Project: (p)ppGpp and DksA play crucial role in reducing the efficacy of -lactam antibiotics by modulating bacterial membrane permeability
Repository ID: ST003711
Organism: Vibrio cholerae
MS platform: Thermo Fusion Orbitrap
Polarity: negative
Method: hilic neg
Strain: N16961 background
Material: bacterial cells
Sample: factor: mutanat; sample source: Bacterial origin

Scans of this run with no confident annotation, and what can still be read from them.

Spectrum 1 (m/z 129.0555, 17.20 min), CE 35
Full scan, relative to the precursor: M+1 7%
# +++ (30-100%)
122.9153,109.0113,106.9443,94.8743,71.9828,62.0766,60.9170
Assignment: Tentative composition C6H9O3-. A better scan would help confirm this. Much of the strong signal is not assigned to this ion.

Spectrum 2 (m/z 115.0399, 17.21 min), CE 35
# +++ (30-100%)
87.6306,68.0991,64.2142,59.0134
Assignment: Composition C5H7O3-; not identified further. A better scan would help confirm this. Much of the strong signal is not assigned to this ion. The spectrum may be mixed.

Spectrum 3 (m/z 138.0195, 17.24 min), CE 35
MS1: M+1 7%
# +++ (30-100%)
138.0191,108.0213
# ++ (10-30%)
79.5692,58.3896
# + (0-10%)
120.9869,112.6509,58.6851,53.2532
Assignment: Composition C6H4NO3-; not identified further. A better scan would help confirm this.

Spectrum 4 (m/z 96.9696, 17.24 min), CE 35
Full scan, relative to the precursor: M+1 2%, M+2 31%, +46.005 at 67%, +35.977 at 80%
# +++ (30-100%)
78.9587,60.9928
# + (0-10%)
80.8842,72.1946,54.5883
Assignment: Likely formula CH3ClO3 ([M-H]-, ion CH2ClO3-). A better scan would help confirm this.
Structure candidates, most likely first: chloromethanetriol, OC(O)(O)Cl as [M-H]- 0.21; Carbonic acid, O=C(O)O as [M+Cl]- 0.07; none of these 0.72
Peaks: 78.9587 CClO2- (H2O lost); 60.9928 CHO3- (HCl lost)

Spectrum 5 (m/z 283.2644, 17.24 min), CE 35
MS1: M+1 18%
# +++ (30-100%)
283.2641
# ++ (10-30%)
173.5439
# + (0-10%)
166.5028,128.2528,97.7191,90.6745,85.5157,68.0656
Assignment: Tentative composition C18H35O2-. A better scan would help confirm this.

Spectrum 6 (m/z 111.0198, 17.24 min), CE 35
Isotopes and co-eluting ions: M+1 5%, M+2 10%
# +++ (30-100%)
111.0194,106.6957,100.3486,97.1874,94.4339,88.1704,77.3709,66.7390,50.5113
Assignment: Tentative composition C4H3N2O2-. A better scan would help confirm this. Much of the strong signal is not assigned to this ion.

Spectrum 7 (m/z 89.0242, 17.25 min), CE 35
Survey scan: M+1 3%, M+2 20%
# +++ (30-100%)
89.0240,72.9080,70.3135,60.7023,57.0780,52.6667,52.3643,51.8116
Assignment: Composition C3H5O3-; not identified further. May be an in-source fragment. Much of the strong signal is not assigned to this ion.

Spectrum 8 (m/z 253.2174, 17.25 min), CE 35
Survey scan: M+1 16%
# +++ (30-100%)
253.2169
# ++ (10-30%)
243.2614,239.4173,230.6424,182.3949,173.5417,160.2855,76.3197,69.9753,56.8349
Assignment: Tentative composition C16H29O2-. A better scan would help confirm this. Much of the strong signal is not assigned to this ion.

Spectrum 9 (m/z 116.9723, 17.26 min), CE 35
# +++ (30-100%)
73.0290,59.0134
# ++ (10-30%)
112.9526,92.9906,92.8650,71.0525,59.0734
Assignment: No confident match or formula.

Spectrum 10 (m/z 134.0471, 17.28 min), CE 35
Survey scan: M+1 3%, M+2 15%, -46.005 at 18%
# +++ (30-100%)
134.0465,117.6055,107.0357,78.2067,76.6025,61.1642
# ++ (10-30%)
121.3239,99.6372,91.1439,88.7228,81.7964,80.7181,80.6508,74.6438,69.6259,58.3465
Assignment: Composition C5H4N5-; not identified further. A better scan would help confirm this. Much of the strong signal is not assigned to this ion.

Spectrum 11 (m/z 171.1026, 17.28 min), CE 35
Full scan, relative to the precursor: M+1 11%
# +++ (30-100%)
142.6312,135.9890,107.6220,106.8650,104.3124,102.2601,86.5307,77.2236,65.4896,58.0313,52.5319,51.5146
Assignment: Tentative composition C9H15O3-. A better scan would help confirm this. Much of the strong signal is not assigned to this ion.

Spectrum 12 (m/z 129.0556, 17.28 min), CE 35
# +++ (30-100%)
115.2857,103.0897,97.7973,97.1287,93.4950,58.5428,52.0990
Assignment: Composition C6H9O3-; not identified further. A better scan would help confirm this. Much of the strong signal is not assigned to this ion.

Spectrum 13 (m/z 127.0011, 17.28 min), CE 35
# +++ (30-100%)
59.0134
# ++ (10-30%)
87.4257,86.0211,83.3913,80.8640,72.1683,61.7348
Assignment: Tentative composition C3H4NaO4-. Another ion of the same compound would help confirm this. Much of the strong signal is not assigned to this ion.

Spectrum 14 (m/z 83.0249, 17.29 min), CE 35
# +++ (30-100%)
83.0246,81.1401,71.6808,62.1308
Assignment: Tentative composition C3H3N2O-. A better scan would help confirm this. Much of the strong signal is not assigned to this ion.

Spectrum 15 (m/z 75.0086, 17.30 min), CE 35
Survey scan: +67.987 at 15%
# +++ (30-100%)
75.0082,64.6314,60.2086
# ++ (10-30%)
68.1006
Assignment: Tentative composition C2H3O3-. May be an in-source fragment.

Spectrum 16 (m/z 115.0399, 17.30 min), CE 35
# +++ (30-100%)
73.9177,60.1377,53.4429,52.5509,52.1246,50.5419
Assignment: Composition C5H7O3-; not identified further. A better scan would help confirm this. Much of the strong signal is not assigned to this ion. The spectrum may be mixed.

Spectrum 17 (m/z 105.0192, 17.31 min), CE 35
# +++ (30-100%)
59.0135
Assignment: Composition C3H5O4-; not identified further. A better scan would help confirm this.
Peaks: 59.0135 C2H3O2- (CH2O2 lost)

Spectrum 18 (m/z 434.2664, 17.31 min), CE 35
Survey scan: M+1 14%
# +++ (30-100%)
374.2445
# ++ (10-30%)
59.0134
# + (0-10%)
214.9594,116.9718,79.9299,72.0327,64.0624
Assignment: Tentative composition C23H36N3O5-.
Peaks: 374.2445 C21H32N3O3- (C2H4O2 lost); 59.0134 C2H3O2-

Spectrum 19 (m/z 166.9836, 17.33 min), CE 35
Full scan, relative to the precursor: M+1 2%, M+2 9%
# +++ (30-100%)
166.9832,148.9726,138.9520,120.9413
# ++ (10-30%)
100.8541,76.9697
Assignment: Likely inorganic or metal-containing ion.
